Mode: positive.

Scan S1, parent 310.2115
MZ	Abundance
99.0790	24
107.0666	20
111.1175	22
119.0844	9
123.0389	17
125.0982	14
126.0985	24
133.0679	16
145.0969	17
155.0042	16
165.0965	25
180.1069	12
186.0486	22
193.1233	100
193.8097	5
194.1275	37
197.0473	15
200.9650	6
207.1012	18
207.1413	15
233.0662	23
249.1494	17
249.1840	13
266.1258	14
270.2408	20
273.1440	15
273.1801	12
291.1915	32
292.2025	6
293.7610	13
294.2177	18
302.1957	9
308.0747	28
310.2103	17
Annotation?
Fragments with one fitting formula: 145.0969 C6H13N2O2+, 111.1175 C8H15+. Retention time: 359 s.

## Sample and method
Sample origin: Homo sapiens
Acquired on: maXis
Run details: method: C18 reverse phase, ESI positive, maXis; extract: ethanol-water (1:1); clinical group: psoriasis; material: skin swab
Study: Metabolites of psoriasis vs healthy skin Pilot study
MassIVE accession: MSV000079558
